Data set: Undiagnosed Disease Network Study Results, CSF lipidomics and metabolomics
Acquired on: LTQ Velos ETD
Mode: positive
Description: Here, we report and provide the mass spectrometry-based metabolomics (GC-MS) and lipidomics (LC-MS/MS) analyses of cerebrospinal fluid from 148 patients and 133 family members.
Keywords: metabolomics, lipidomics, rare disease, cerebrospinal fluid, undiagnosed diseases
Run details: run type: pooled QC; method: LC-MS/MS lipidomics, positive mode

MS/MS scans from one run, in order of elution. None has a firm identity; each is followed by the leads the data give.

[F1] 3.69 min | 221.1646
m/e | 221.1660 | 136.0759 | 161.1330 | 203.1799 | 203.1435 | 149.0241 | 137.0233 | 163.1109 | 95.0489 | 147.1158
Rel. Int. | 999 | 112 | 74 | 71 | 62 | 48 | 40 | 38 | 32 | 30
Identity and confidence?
Likely formula C13H20N2O ([M+H]+, ion C13H21N2O+).

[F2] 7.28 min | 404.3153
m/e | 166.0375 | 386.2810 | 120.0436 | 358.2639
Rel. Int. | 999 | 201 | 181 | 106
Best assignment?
Tentative composition C25H42NO3+. Some main peaks are unassigned, so the spectrum may be mixed.

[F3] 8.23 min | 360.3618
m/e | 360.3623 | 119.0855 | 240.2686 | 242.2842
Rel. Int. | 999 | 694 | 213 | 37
label | C25H46N+ (precursor) | C9H11+ | C16H34N+ | C16H36N+
Identity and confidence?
[M]+ of C25H46N; a weak lead is (4-ethylphenyl)methyl-dimethyl-tetradecylazanium, CCCCCCCCCCCCCC[N+](C)(C)Cc1ccc(CC)cc1 or something close to it. Likely class: Benzene and substituted derivatives. Estimated probability 0.62.
Candidates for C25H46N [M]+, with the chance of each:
- (4-ethylphenyl)methyl-dimethyl-tetradecylazanium, CCCCCCCCCCCCCC[N+](C)(C)Cc1ccc(CC)cc1 (62%)
- other (38%)

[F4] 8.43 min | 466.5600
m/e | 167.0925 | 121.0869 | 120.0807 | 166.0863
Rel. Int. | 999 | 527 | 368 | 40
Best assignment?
Low-mass fragments fit 167.0925 C7H11N4O+, 120.0807 C8H10N+. No confident formula. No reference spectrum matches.

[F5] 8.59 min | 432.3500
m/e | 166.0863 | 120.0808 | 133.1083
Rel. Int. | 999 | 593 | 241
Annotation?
Low-mass fragments fit 166.0863 C9H12NO2+, 120.0808 C8H10N+. Ranked ion formulas (unconfirmed): C24H50NO3S+ (score 0.70, explains 80%). If right, neutral C24H49NO3S, [M+H]+. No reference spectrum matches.

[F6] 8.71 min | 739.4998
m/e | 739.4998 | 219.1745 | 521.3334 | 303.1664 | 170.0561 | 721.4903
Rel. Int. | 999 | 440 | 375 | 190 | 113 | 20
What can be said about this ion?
Low-mass fragments fit 170.0561 C6H8N3O3+. Ranked ion formulas (unconfirmed): C42H67N4O7+ (score 0.26, explains 93%). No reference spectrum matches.

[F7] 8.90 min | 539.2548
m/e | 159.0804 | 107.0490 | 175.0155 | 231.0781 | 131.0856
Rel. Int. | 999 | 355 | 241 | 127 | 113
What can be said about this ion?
Ranked ion formulas (unconfirmed): C31H40O6P+ (score 0.52, explains 100%). If right, neutral C31H39O6P, [M+H]+. Under C31H40O6P+: assigned ions: 231.0781 C10H16O4P+, 175.0155 C6H8O4P+, 159.0804 C11H11O+, 131.0856 C10H11+, 107.0490 C7H7O+. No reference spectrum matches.

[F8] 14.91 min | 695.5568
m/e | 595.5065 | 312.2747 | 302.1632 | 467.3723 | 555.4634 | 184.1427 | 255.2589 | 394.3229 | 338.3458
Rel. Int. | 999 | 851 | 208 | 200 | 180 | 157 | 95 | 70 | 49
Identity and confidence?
No confident formula. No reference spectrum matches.

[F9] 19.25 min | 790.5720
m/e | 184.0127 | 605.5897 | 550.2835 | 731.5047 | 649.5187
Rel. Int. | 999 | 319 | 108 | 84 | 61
label | - | C43H75N+• | - | - | -
What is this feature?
Tentative composition C46H81NO7P+. Another ion of the same compound would help confirm this. Estimated probability 0.57.

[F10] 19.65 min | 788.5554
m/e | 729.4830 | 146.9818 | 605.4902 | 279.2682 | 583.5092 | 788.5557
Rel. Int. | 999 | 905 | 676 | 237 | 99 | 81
label | C41H71NaO7P+ | C2H5NaO4P+ | - | C19H35O+ | C39H67O3+ | C44H80NNaO7P+ (precursor)
Best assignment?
Likely the lipid PC O-36:5 (C44H80NO7P, [M+Na]+). Estimated probability 0.89.

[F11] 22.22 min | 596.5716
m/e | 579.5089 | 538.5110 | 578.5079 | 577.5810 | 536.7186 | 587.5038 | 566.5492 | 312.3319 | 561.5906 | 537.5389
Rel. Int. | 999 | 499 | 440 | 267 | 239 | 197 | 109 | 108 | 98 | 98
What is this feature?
Reads as inorganic or metal-containing ion. Estimated probability 0.65.

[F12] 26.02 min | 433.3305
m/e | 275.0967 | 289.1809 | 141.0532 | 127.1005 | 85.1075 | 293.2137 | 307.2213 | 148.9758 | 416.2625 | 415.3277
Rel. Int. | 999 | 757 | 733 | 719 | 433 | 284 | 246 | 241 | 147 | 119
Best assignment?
Tentative composition C27H45O4+. Some main peaks are unassigned, so the spectrum may be mixed.
